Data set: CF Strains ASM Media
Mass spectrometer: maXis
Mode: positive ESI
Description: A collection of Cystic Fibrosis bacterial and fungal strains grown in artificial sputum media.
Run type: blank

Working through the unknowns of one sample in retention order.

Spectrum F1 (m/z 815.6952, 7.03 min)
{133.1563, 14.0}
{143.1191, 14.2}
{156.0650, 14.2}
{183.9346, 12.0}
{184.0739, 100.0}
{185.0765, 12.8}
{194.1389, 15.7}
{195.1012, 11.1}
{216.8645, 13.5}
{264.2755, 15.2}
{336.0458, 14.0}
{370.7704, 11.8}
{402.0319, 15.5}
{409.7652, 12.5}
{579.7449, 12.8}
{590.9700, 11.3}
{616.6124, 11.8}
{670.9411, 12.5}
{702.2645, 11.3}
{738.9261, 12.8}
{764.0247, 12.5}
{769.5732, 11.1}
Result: A weak lead: SM 42:1;O2, C47H95N2O6P, [M+H]+.

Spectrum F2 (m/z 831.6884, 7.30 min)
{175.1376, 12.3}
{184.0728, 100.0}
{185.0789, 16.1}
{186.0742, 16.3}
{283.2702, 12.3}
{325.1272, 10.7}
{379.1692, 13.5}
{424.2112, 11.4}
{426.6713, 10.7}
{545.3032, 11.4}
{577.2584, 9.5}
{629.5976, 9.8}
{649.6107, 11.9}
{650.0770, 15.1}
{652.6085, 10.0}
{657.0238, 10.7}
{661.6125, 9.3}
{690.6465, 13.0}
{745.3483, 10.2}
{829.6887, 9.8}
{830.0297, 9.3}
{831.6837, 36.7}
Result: Ion formula probably C47H96N2O7P+. A better scan would help confirm this.

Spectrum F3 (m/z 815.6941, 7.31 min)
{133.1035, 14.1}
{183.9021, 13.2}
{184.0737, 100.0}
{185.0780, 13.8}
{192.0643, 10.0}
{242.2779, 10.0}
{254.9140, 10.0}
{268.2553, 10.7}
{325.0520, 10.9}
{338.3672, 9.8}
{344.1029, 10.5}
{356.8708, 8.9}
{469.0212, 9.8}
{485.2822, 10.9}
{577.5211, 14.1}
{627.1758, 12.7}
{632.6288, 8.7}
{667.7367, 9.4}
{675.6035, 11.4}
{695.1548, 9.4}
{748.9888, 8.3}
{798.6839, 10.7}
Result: Ion formula probably C47H96N2O6P+. A better scan would help confirm this.

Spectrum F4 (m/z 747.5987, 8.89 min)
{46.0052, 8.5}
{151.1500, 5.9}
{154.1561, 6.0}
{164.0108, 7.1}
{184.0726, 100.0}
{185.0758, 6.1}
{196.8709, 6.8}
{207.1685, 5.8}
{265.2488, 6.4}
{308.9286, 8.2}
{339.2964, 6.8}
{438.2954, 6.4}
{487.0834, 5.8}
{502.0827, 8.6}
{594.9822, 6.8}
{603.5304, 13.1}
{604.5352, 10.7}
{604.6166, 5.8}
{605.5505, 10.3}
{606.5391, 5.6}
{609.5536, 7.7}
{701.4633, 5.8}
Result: Probably SM 36:0;O4, C41H85N2O8P, as [M+H-H2O]+.
Peak formulas, by exact mass: 164.0108 C4H7NO4P+; 184.0726 C5H15NO4P+; 438.2954 C21H45NO6P+

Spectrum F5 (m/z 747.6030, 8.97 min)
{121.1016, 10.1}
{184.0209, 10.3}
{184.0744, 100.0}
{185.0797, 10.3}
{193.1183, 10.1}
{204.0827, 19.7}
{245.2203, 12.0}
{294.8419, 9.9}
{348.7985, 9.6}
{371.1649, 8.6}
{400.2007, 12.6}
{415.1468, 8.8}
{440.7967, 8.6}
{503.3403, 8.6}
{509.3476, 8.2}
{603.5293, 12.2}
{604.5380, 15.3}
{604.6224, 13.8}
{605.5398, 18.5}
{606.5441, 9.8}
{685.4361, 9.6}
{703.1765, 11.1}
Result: Ion formula probably C41H84N2O7P+.
Peak formulas, by exact mass: 121.1016 C9H13+; 193.1183 C7H17N2O4+; 606.5441 C38H72NO4+

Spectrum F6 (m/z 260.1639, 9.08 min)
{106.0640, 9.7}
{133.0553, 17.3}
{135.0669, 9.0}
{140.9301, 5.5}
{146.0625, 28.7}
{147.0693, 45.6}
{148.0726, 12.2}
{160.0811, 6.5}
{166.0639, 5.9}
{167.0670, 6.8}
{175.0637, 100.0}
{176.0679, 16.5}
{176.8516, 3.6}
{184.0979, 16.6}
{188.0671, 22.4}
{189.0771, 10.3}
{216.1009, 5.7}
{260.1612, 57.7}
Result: Candidate ion formulas, none certain: C16H22NO2+ 0.66. Top candidate: [M+H]+ of C16H21NO2. Assuming C16H22NO2+: assigned ions: 216.1009 C13H14NO2+, 106.0640 C7H8N+. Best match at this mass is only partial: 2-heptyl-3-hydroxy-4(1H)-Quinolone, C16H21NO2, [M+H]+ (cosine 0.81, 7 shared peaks).

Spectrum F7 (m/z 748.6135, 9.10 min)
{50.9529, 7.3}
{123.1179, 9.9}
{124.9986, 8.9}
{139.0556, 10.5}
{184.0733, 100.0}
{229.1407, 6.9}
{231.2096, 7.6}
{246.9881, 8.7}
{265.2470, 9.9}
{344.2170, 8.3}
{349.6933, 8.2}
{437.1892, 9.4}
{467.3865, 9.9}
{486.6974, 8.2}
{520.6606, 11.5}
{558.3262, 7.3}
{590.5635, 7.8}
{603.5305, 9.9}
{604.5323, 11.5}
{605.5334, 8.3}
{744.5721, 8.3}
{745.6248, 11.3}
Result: Small ions: 123.1179 C9H15+. No confident formula. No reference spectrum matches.

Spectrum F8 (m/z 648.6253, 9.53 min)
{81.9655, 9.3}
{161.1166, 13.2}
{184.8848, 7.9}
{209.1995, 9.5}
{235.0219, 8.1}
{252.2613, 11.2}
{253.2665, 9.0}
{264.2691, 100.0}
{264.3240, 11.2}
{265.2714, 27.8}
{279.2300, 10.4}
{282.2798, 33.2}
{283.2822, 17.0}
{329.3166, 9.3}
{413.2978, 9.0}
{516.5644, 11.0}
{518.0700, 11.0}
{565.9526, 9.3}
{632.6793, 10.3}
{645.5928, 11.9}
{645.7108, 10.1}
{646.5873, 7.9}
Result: Probably Cer 42:2;O2, C42H81NO3, as [M+H]+.
Peak formulas, by exact mass: 161.1166 C8H17O3+; 264.2691 C18H34N+; 279.2300 C18H31O2+; 282.2798 C18H36NO+

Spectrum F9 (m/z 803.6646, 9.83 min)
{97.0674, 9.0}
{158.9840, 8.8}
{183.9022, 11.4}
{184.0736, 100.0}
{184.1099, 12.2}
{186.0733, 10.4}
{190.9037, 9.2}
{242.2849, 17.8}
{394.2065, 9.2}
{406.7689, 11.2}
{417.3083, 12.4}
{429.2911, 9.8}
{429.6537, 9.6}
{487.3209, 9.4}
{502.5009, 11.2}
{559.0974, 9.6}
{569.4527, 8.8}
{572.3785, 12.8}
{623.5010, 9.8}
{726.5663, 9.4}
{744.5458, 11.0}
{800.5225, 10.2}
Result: Ion formula probably C45H92N2O7P+.
Peak formulas, by exact mass: 158.9840 C5H4O4P+; 184.0736 C5H15NO4P+; 184.1099 C6H19NO3P+; 242.2849 C16H36N+; 502.5009 C34H64NO+; 623.5010 C34H72O7P+

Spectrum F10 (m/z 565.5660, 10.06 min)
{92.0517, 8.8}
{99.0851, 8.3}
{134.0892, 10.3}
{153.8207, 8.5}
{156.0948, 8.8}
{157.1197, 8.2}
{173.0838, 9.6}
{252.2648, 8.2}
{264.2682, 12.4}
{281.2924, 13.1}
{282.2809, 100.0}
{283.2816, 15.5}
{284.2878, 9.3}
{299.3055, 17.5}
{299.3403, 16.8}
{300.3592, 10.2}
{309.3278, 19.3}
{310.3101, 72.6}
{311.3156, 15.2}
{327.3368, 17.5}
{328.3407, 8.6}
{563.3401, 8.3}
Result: Ion formula probably C36H73N2O2+.
Ranked candidates for C36H72N2O2 [M+H]+: N-[2-(hexadecanoylamino)ethyl]octadecanamide, CCCCCCCCCCCCCCCCCC(=O)NCCNC(=O)CCCCCCCCCCCCCCC (20%); N-[4-(hexadecanoylamino)butyl]hexadecanamide, CCCCCCCCCCCCCCCC(=O)NCCCCNC(=O)CCCCCCCCCCCCCCC (10%); not listed (70%)
Peak formulas, by exact mass: 264.2682 C18H34N+; 282.2809 C18H36NO+; 299.3055 C18H39N2O+; 299.3403 C19H43N2+; 309.3278 C20H41N2+; 310.3101 C20H40NO+; 327.3368 C20H43N2O+

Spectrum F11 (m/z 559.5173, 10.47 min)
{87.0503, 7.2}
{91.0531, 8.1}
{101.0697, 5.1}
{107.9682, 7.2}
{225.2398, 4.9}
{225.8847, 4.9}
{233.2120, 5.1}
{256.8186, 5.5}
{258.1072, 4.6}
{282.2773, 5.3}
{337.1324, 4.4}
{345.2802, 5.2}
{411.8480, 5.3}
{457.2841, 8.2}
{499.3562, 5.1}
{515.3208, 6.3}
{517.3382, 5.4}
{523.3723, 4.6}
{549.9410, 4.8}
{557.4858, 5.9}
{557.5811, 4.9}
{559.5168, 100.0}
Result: Ion formula C34H68N2NaO2+; adduct and structure open. This ion alone may not settle the call.

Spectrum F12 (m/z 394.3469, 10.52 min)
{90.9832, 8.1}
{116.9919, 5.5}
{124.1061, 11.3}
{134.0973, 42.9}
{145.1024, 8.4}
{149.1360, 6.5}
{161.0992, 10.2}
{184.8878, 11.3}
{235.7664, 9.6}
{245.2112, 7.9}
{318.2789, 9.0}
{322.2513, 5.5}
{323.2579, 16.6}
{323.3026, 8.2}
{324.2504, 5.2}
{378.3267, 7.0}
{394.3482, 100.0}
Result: [M+H]+ of C28H43N; a weak lead is DODPA, CC(C)(C)CC(C)(C)c1ccc(Nc2ccc(C(C)(C)CC(C)(C)C)cc2)cc1 or something close to it.

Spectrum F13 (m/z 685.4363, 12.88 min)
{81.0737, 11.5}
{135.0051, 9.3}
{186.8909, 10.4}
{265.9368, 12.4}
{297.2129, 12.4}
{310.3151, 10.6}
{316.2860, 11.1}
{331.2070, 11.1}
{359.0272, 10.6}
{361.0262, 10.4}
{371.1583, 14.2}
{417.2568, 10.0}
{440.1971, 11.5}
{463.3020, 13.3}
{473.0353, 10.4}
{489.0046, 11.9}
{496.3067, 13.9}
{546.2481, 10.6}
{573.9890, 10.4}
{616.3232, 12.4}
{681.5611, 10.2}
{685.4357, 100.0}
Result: Ion formula C42H63NaO4P+; adduct and structure open. This ion alone may not settle the call.
